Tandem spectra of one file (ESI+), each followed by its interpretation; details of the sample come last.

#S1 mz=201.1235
[60.0448,25%] [C2H6NO+], [69.0701,6%] [C5H9+], [86.0965,100%] [C5H12N+], [87.0555,13%] [C3H7N2O+], [128.1070,15%] [C7H14NO+],
[141.1017,7%] [C7H13N2O+], [156.1023,3%], [173.1282,49%] [C8H17N2O2+]
-> Ion C9H17N2O3+, likely [M+H]+ of C9H16N2O3; structure open. Likely class: Carboxylic acids and derivatives. RT 158 s.
Structure candidates for C9H16N2O3 [M+H]+, most likely first: Cyclo-(Ile-Ser), CCC(C)C1NC(=O)C(CO)NC1=O: 0.22; CC(C)CC1N=C(O)C(CO)N=C1O: 0.19; not listed: 0.59

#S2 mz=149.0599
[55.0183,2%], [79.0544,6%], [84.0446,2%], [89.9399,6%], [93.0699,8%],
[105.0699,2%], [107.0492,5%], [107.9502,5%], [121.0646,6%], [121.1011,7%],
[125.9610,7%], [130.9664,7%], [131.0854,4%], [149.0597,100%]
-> Best ion formula, uncertain: C9H9O2+. RT 159 s.

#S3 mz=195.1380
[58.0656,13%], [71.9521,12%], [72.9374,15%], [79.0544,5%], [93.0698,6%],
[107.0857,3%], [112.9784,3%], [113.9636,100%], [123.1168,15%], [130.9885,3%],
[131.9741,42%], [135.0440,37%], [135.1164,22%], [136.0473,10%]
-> Ion C12H19O2+, likely [M+H]+ of C12H18O2; structure open. Some main peaks are unassigned, so the spectrum may be mixed. RT 161 s.

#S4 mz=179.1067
[56.9652,16%], [91.0541,20%] [C7H7+], [97.9913,6%], [105.0699,6%] [C8H9+], [116.0014,2%],
[117.0699,5%] [C9H9+], [119.0855,100%] [C9H11+], [120.0887,6%], [133.1011,33%] [C10H13+], [135.0802,3%],
[137.0597,4%] [C8H9O2+], [137.0961,13%] [C9H13O+], [161.0961,17%] [C11H13O+], [179.1063,25%] [C11H15O2+ (precursor)]
-> Ion C11H15O2+, likely [M+H]+ of C11H14O2; structure open. RT 163 s.

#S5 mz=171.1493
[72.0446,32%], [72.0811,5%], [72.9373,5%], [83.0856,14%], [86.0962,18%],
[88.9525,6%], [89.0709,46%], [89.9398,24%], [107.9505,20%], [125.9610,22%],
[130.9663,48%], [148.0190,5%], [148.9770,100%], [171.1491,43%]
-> Best ion formula, uncertain: C9H19N2O+. Some main peaks are unassigned, so the spectrum may be mixed. RT 163 s.

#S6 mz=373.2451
[70.0653,7%] [C4H8N+], [80.0245,5%] [C3H2N3+], [84.0810,5%] [C5H10N+], [86.0965,100%] [C5H12N+], [132.1022,12%] [C6H14NO2+],
[197.1277,10%] [C10H17N2O2+], [209.9106,5%], [242.1491,22%] [C11H20N3O3+], [327.0861,6%], [327.2933,6%]
-> Tentatively Leu-Gln-Ile, CCC(C)C(NC(=O)C(CCC(N)=O)NC(=O)C(N)CC(C)C)C(=O)O or a related isomer (C17H32N4O5, [M+H]+). RT 164 s.

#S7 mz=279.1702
[70.0653,17%] [C4H8N+], [86.0964,67%] [C5H12N+], [120.0807,100%] [C8H10N+], [121.0837,2%], [166.0865,8%] [C9H12NO2+],
[279.1698,3%] [C15H23N2O3+ (precursor)]
-> Tentatively H-Leu-Phe-OH, CC(C)CC(N)C(=O)NC(Cc1ccccc1)C(=O)O or a related isomer (C15H22N2O3, [M+H]+). Likely class: Carboxylic acids and derivatives. RT 164 s.
Structure candidates for C15H22N2O3 [M+H]+, most likely first: H-Leu-Phe-OH, CC(C)CC(N)C(=O)NC(Cc1ccccc1)C(=O)O: 0.52; H-Ile-Phe, CCC(C)C(N)C(=O)NC(Cc1ccccc1)C(=O)O: 0.06; not listed: 0.42

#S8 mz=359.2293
[70.0653,7%] [C4H8N+], [84.0808,11%] [C5H10N+], [86.0964,95%] [C5H12N+], [129.1024,12%] [C6H13N2O+], [155.1172,10%] [C8H15N2O+],
[183.1128,28%] [C9H15N2O2+], [200.1387,100%] [C9H18N3O2+], [228.1339,13%] [C10H18N3O3+], [265.8556,6%]
-> Tentatively Asn-Ile-Leu, CCC(C)C(NC(=O)C(N)CC(N)=O)C(=O)NC(CC(C)C)C(=O)O or a related isomer (C16H30N4O5, [M+H]+). Likely class: Polypeptides. RT 164 s.

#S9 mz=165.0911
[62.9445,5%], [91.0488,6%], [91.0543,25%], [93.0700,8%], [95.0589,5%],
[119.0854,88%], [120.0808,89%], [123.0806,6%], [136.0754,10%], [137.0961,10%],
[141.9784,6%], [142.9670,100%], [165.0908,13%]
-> Losses from the precursor: CO to 137.0961, CH2O2 to 119.0854. By mass alone: 137.0961 C9H13O+, 136.0754 C8H10NO+, 123.0806 C8H11O+, 120.0808 C8H10N+, 119.0854 C9H11+, 93.0700 C7H9+, 91.0543 C7H7+. RT 164 s.

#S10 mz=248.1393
[50.0214,3%], [70.0654,4%], [84.9601,5%], [94.0479,4%], [99.8659,4%],
[134.9102,4%], [148.0880,5%], [185.1081,8%] [C12H13N2+], [212.1193,18%], [230.1290,100%] [C13H16N3O+],
[231.1339,8%], [248.1391,94%] [C13H18N3O2+ (precursor)]
-> Ion C13H18N3O2+, likely [M+H]+ of C13H17N3O2; structure open. RT 166 s.
Structure candidates for C13H17N3O2 [M+H]+, most likely first: OC12ONC(c3ccccn3)C1N1CCC2CC1: 0.06; 5-[(3-cyano-4,6-dimethyl-2-pyridinyl)amino]pentanoic acid, Cc1cc(C)c(C#N)c(NCCCCC(=O)O)n1: 0.04; not listed: 0.90

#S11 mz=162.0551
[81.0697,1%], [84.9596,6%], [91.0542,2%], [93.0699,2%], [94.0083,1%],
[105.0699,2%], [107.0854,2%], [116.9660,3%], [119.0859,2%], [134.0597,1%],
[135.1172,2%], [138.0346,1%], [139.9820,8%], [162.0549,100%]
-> Ion formula C9H8NO2+; adduct and structure open. This scan alone may not settle the call. RT 167 s.

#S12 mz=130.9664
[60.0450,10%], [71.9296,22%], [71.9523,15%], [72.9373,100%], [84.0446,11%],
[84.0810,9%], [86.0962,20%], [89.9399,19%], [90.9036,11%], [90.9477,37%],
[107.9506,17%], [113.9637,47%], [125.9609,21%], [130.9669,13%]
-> Reads as inorganic or metal-containing ion. RT 169 s.

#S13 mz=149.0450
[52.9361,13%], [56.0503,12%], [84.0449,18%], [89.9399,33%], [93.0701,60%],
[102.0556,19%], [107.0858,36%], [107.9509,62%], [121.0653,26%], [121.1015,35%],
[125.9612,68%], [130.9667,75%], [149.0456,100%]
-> Best ion formula, uncertain: C6H5N4O+. Another ion of the same compound would help confirm this. RT 174 s.

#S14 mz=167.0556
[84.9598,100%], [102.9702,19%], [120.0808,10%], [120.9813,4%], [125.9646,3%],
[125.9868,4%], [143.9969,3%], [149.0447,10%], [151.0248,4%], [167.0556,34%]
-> Best ion formula, uncertain: C6H7N4O2+. This scan alone may not settle the call. Some main peaks are unassigned, so the spectrum may be mixed. RT 174 s.

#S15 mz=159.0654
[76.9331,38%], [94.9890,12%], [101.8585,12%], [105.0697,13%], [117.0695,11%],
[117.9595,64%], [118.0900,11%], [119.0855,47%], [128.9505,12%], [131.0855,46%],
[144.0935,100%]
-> Reads as inorganic or metal-containing ion. This scan alone may not settle the call. RT 175 s.

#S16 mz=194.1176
[58.0655,21%] [C3H8N+], [71.9520,8%], [99.0803,2%], [107.0490,3%] [C7H7O+], [107.0856,2%],
[109.1010,3%] [C8H13+], [112.9668,2%], [112.9777,2%], [121.1009,3%] [C9H13+], [128.9415,2%],
[135.0439,67%] [C8H7O2+], [135.1171,3%] [C10H15+], [136.0470,3%], [194.1174,100%] [C11H16NO2+ (precursor)]
-> [M]+ of C11H16NO2; best candidate, uncertain: (4-carboxyphenyl)methyl-trimethylazanium, C[N+](C)(C)Cc1ccc(C(=O)O)cc1. RT 178 s.
Structure candidates for C11H16NO2 [M]+, most likely first: (4-carboxyphenyl)methyl-trimethylazanium, C[N+](C)(C)Cc1ccc(C(=O)O)cc1: 0.55; (3-carboxyphenyl)methyl-trimethylazanium, C[N+](C)(C)Cc1cccc(C(=O)O)c1: 0.06; not listed: 0.39

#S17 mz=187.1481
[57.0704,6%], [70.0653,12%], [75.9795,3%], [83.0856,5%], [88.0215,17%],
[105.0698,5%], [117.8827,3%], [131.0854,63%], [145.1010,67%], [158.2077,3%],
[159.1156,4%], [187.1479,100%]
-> Losses from the precursor: C3H6 to 145.1010, C4H8 to 131.0854. By mass alone: 145.1010 C11H13+, 131.0854 C10H11+, 105.0698 C8H9+, 83.0856 C6H11+, 57.0704 C4H9+. RT 178 s.

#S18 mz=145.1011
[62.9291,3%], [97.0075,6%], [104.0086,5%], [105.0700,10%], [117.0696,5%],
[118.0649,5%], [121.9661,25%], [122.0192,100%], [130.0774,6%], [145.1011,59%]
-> Ion formula C11H13+; adduct and structure open. May be an in-source fragment. Some main peaks are unassigned, so the spectrum may be mixed. RT 178 s.

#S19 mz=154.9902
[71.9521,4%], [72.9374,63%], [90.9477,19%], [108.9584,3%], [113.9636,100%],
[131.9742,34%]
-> Reads as inorganic or metal-containing ion. RT 179 s.

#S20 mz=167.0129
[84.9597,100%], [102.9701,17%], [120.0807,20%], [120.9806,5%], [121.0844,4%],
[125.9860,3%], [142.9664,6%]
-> Likely calcium adduct ion: CaC5H7N2O2+. RT 184 s.

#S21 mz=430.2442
[53.0752,6%], [72.0813,7%] [C4H10N+], [83.0937,7%], [84.0806,12%] [C5H10N+], [86.0966,32%] [C5H12N+],
[123.1166,26%] [C9H15+], [203.0533,8%], [216.1228,100%] [C10H18NO4+], [220.2569,7%], [342.9580,7%],
[430.2408,12%] [C21H36NO8+ (precursor)]
-> Best ion formula, uncertain: C21H36NO8+. RT 188 s.
Structure candidates for C21H35NO8 [M+H]+, most likely first: CC1(C)CC(OC(=O)CCCC(=O)O)CC(C)(C)N1CCOC(=O)CCCC(=O)O (in silico): 0.14; not listed: 0.86

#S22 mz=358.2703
[70.9042,4%], [76.0490,5%], [79.8974,4%], [86.0964,100%] [C5H12N+], [105.0691,5%] [C8H9+],
[199.1804,33%] [C11H23N2O+], [204.0634,6%], [227.1756,11%] [C12H23N2O2+], [286.8912,6%], [356.6638,6%]
-> Ion C18H36N3O4+, likely [M+H]+ of C18H35N3O4; structure open. RT 189 s.
Structure candidates for C18H35N3O4 [M+H]+, most likely first: Leu-leu-leu, CC(C)CC(N)C(=O)NC(CC(C)C)C(=O)NC(CC(C)C)C(=O)O: 0.15; Ile-Ile-Ile, CCC(C)C(N)C(=O)NC(C(=O)NC(C(=O)O)C(C)CC)C(C)CC: 0.04; not listed: 0.81

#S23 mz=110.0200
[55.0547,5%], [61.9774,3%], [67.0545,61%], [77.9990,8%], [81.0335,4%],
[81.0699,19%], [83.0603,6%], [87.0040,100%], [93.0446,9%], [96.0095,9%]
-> Likely magnesium adduct ion: MgC2H4N3O+. This scan alone may not settle the call. RT 192 s.

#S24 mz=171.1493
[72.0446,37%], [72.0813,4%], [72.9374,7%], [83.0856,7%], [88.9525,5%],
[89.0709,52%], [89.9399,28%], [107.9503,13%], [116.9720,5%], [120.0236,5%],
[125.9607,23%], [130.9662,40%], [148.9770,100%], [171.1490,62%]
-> Best ion formula, uncertain: C9H19N2O+. Some main peaks are unassigned, so the spectrum may be mixed. RT 192 s.

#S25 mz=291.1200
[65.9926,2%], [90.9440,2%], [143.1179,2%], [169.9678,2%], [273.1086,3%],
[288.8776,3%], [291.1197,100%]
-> Best ion formula, uncertain: C14H20NaO5+. This scan alone may not settle the call. RT 194 s.

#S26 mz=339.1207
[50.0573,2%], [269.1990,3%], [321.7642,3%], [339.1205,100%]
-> Best ion formula, uncertain: C18H20NaO5+. Another ion of the same compound would help confirm this. RT 194 s.

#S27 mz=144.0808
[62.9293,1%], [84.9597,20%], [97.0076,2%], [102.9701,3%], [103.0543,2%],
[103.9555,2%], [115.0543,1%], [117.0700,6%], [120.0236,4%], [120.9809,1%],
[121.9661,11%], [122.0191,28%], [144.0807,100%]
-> Ion formula C10H10N+; adduct and structure open. May be an in-source fragment. RT 195 s.

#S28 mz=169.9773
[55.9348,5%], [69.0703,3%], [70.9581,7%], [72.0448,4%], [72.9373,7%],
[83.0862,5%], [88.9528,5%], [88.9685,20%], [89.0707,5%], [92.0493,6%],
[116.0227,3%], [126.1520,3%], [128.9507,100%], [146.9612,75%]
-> Reads as inorganic or metal-containing ion. RT 195 s.

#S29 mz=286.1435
[93.0699,2%], [107.0491,21%] [C7H7O+ hydroxybenzyl], [121.0647,100%] [C8H9O+ (piece *CCc1ccc(O)cc1)], [122.0674,4%], [138.0912,30%] [C8H12NO+ (piece *NCCc1ccc(O)cc1)],
[286.1431,11%] [C17H20NO3+ (precursor)]
-> [M+H]+ of C17H19NO3, probably 3-(4-hydroxyphenyl)-N-[2-(4-hydroxyphenyl)ethyl]propanamide, O=C(CCc1ccc(O)cc1)NCCc1ccc(O)cc1. RT 196 s.
Structure candidates for C17H19NO3 [M+H]+, most likely first: 3-(4-hydroxyphenyl)-N-[2-(4-hydroxyphenyl)ethyl]propanamide, O=C(CCc1ccc(O)cc1)NCCc1ccc(O)cc1: 0.72; not listed: 0.28

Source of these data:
Organism: Rattus
MS platform: Q Exactive
Preparation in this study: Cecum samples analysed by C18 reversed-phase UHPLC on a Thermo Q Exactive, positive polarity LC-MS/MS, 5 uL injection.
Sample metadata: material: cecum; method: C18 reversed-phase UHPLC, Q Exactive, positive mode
Dataset: SEED - Rat Cecum
Tags: SEED, CMI, rat, cecum
MassIVE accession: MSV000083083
